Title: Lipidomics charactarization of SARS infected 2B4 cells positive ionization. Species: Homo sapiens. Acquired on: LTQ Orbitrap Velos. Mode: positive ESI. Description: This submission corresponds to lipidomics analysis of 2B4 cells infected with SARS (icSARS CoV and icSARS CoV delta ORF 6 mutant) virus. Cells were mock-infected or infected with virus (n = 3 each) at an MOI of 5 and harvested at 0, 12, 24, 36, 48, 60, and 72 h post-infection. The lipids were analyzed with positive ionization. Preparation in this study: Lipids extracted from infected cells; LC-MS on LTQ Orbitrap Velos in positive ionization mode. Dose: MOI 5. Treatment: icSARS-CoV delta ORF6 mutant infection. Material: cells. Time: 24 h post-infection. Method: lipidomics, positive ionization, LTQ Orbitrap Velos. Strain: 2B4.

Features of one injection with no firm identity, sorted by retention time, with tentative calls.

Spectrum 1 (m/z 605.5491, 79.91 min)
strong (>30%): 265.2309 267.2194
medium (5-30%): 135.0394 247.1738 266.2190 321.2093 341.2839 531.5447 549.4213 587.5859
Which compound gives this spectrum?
Composition C39H73O4+; not identified further. A better scan would help confirm this. Much of the strong signal is not assigned to this ion.

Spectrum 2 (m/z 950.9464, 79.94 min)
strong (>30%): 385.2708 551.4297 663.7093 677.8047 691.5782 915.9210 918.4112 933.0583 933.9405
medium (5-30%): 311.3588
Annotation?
Best ion formula, uncertain: C61H124NO5+.

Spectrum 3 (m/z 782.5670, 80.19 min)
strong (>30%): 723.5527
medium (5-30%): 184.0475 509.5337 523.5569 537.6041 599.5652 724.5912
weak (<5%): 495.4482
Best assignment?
[M+Na]+ of PC 34:1, C42H82NO8P. A better scan would help confirm this. Confidence 0.90.

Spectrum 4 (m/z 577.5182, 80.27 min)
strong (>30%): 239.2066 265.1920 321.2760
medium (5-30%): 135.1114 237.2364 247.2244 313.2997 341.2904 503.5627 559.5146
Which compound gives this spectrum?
Composition C37H69O4+; not identified further. A better scan would help confirm this. Much of the strong signal is not assigned to this ion.

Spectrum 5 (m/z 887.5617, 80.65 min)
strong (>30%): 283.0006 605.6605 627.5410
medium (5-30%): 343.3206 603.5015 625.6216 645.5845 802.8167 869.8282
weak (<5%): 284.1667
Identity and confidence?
Best ion formula, uncertain: C47H84O13P+.

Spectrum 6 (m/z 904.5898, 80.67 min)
strong (>30%): 603.5502 605.5363 [C35H73O7+] 819.6359 887.8279
medium (5-30%): 577.6566 622.7344 624.5283 [C45H68O+•] 631.6804 633.7344 886.8660
Which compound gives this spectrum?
Best ion formula, uncertain: C47H87NO13P+. Confidence 0.58.

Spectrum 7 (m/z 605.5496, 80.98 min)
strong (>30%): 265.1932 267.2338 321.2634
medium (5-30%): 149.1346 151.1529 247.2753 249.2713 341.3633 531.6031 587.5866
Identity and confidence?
Best ion formula, uncertain: C39H73O4+.

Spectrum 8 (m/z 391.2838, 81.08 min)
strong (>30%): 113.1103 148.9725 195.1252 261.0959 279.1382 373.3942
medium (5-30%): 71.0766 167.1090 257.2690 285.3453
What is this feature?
Best ion formula, uncertain: C24H39O4+. A better scan would help confirm this. Much of the strong signal is not assigned to this ion.

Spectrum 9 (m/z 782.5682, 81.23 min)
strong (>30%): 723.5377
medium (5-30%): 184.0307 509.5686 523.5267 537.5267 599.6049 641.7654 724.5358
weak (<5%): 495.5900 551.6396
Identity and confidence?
Best ion formula, uncertain: C44H81NO8P+.

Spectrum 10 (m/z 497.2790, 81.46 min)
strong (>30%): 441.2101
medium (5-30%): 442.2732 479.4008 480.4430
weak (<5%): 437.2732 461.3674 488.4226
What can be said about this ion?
Composition C28H43NaO4P+; not identified further. Another ion of the same compound would help confirm this. Much of the strong signal is not assigned to this ion.

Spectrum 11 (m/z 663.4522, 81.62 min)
strong (>30%): 495.2648 [C30H40O4P+] 551.3283 [C34H48O4P+]
medium (5-30%): 95.0857 [C7H11+] 439.2033 [C26H32O4P+] 607.3905 [C38H56O4P+]
weak (<5%): 109.1009 123.1161 205.0865 401.0173 518.3628
Best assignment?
Likely Tris(2,4-di-tert-butylphenyl)phosphate, CC(C)(C)c1ccc(OP(=O)(Oc2ccc(C(C)(C)C)cc2C(C)(C)C)Oc2ccc(C(C)(C)C)cc2C(C)(C)C)c(C(C)(C)C)c1 or a close isomer (C42H63O4P, [M+H]+). Class: Organic phosphoric acids and derivatives. Confidence 0.74.
Structure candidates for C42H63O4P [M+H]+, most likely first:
43% Tris(2,4-di-tert-butylphenyl)phosphate, CC(C)(C)c1ccc(OP(=O)(Oc2ccc(C(C)(C)C)cc2C(C)(C)C)Oc2ccc(C(C)(C)C)cc2C(C)(C)C)c(C(C)(C)C)c1
4% tris(3,5-ditert-butylphenyl) phosphate, CC(C)(C)c1cc(OP(=O)(Oc2cc(C(C)(C)C)cc(C(C)(C)C)c2)Oc2cc(C(C)(C)C)cc(C(C)(C)C)c2)cc(C(C)(C)C)c1
53% something else

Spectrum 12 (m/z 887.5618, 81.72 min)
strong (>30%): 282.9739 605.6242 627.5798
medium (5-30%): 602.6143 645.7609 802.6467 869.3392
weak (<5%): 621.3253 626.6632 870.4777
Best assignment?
Best ion formula, uncertain: C47H84O13P+. A better scan would help confirm this.

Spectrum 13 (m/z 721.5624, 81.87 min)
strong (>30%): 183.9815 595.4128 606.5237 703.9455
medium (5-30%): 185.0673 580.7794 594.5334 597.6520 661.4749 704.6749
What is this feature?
Best ion formula, uncertain: C42H78N2O5P+. A better scan would help confirm this. Much of the strong signal is not assigned to this ion.

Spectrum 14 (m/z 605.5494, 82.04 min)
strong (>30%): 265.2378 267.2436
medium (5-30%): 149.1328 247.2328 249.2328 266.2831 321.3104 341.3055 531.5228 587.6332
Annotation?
Best ion formula, uncertain: C39H73O4+. Much of the strong signal is not assigned to this ion.

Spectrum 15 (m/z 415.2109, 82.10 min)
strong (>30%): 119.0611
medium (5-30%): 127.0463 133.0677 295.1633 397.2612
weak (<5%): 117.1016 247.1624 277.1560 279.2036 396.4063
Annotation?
Best ion formula, uncertain: C24H31O6+. A better scan would help confirm this. Much of the strong signal is not assigned to this ion.

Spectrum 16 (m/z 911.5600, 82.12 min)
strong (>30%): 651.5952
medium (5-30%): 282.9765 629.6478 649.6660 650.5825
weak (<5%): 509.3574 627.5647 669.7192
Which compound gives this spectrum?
Best ion formula, uncertain: C49H84O13P+. A better scan would help confirm this.

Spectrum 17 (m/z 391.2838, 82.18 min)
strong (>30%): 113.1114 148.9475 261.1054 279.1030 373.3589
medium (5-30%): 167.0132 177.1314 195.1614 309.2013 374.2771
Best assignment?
Best ion formula, uncertain: C24H39O4+. A better scan would help confirm this. Much of the strong signal is not assigned to this ion.

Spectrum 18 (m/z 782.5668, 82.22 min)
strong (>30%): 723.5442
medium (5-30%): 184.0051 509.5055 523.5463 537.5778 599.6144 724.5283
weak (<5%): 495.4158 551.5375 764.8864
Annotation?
Composition C42H82NNaO8P+; not identified further. A better scan would help confirm this. Much of the strong signal is not assigned to this ion.

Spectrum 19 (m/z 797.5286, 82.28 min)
strong (>30%): 459.3076
medium (5-30%): 441.3589 523.7074 524.6453 537.6385 552.7159 663.5331 [C37H76O7P+] 738.6542 779.6032 780.6125
Best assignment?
C42H79NaO10P+; most likely C42H79O10P as [M+Na]+. No structure assigned. Class: Glycerophospholipids. A better scan would help confirm this. Confidence 0.74.

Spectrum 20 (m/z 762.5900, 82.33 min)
strong (>30%): 184.0642 577.5781
medium (5-30%): 185.0202 186.1967 [C10H24N3+] 281.0845 506.5052 621.5838 702.6047 719.6834 745.5860
Which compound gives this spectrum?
Best ion formula, uncertain: C44H81N3O5P+. Another ion of the same compound would help confirm this. Confidence 0.56.

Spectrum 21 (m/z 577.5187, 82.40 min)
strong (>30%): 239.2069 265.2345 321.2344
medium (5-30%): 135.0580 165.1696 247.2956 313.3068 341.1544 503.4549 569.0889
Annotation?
Composition C37H69O4+; not identified further. A better scan would help confirm this. Much of the strong signal is not assigned to this ion.

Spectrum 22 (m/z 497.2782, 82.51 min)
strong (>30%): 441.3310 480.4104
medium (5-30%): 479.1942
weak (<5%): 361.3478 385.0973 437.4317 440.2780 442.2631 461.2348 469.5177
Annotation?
Composition C28H43NaO4P+; not identified further. Another ion of the same compound would help confirm this. Much of the strong signal is not assigned to this ion.

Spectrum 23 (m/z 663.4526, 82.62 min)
strong (>30%): 439.2026 [C26H32O4P+] 495.2650 [C30H40O4P+]
medium (5-30%): 95.0857 [C7H11+] 383.1390 [C22H24O4P+] 551.3290 [C34H48O4P+]
weak (<5%): 97.1010 252.9406 262.9597 356.7169 592.3156
Best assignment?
Likely Tris(2,4-di-tert-butylphenyl)phosphate, CC(C)(C)c1ccc(OP(=O)(Oc2ccc(C(C)(C)C)cc2C(C)(C)C)Oc2ccc(C(C)(C)C)cc2C(C)(C)C)c(C(C)(C)C)c1 or a close isomer (C42H63O4P, [M+H]+). Class: Organic phosphoric acids and derivatives. Confidence 0.82.
Structure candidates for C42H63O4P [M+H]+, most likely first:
42% Tris(2,4-di-tert-butylphenyl)phosphate, CC(C)(C)c1ccc(OP(=O)(Oc2ccc(C(C)(C)C)cc2C(C)(C)C)Oc2ccc(C(C)(C)C)cc2C(C)(C)C)c(C(C)(C)C)c1
3% tris(3,5-ditert-butylphenyl) phosphate, CC(C)(C)c1cc(OP(=O)(Oc2cc(C(C)(C)C)cc(C(C)(C)C)c2)Oc2cc(C(C)(C)C)cc(C(C)(C)C)c2)cc(C(C)(C)C)c1
55% something else

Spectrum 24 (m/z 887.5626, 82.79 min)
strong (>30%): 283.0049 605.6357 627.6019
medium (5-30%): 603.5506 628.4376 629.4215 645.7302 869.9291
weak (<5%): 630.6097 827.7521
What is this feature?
Best ion formula, uncertain: C47H84O13P+. A better scan would help confirm this.

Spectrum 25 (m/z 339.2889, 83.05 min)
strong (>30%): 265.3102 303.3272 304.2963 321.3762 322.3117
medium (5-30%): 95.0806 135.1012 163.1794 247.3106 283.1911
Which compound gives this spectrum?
Composition C21H39O3+; not identified further. A better scan would help confirm this. Much of the strong signal is not assigned to this ion.

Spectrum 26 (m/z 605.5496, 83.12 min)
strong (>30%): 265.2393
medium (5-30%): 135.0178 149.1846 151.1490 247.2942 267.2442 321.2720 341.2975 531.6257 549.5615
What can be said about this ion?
Best ion formula, uncertain: C39H73O4+. Much of the strong signal is not assigned to this ion.

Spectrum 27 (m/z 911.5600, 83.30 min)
strong (>30%): 282.9674 651.5509 [C38H76NaO6+]
medium (5-30%): 629.6614 649.6183 650.6377
weak (<5%): 509.2859 627.5226 628.6821 652.6432 669.6439
What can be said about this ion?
Likely the lipid PI 38:3 (C47H85O13P, [M+Na]+). A better scan would help confirm this. Confidence 0.87.

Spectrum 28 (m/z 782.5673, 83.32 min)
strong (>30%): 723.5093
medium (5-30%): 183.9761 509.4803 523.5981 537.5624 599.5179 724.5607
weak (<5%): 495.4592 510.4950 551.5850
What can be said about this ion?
Composition C44H81NO8P+; not identified further. Much of the strong signal is not assigned to this ion.

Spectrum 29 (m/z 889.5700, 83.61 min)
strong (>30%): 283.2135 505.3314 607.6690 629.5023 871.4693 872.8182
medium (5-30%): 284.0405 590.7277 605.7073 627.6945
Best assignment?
Best ion formula, uncertain: C47H84O13P+. The selected precursor is its M+2 isotope peak.

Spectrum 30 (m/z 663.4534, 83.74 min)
strong (>30%): 495.2647 [C30H40O4P+] 551.3273 [C34H48O4P+]
medium (5-30%): 95.0862 [C7H11+] 439.2029 [C26H32O4P+] 607.3887 [C38H56O4P+]
weak (<5%): 97.1011 [C7H13+] 240.9725 420.2799 528.5813 545.8739
What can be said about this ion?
Likely Tris(2,4-di-tert-butylphenyl)phosphate, CC(C)(C)c1ccc(OP(=O)(Oc2ccc(C(C)(C)C)cc2C(C)(C)C)Oc2ccc(C(C)(C)C)cc2C(C)(C)C)c(C(C)(C)C)c1 or a close isomer (C42H63O4P, [M+H]+). Class: Organic phosphoric acids and derivatives. Confidence 0.73.
Structure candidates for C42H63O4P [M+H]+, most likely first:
42% Tris(2,4-di-tert-butylphenyl)phosphate, CC(C)(C)c1ccc(OP(=O)(Oc2ccc(C(C)(C)C)cc2C(C)(C)C)Oc2ccc(C(C)(C)C)cc2C(C)(C)C)c(C(C)(C)C)c1
4% tris(3,5-ditert-butylphenyl) phosphate, CC(C)(C)c1cc(OP(=O)(Oc2cc(C(C)(C)C)cc(C(C)(C)C)c2)Oc2cc(C(C)(C)C)cc(C(C)(C)C)c2)cc(C(C)(C)C)c1
54% something else

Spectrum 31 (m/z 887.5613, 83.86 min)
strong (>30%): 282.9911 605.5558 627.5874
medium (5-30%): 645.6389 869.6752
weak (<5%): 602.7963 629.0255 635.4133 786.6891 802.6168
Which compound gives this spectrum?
Best ion formula, uncertain: C47H84O13P+. A better scan would help confirm this.

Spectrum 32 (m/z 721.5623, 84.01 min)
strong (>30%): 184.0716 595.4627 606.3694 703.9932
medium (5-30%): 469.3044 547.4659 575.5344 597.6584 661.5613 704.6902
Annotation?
Best ion formula, uncertain: C42H78N2O5P+. A better scan would help confirm this.

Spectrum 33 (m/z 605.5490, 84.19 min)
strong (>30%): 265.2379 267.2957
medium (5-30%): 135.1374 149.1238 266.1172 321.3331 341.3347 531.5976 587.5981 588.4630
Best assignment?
Best ion formula, uncertain: C39H73O4+. A better scan would help confirm this. Much of the strong signal is not assigned to this ion.

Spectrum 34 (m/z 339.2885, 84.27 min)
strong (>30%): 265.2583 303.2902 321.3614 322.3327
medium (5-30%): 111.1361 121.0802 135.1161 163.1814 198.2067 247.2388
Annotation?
Composition C21H39O3+; not identified further. A better scan would help confirm this. Much of the strong signal is not assigned to this ion.
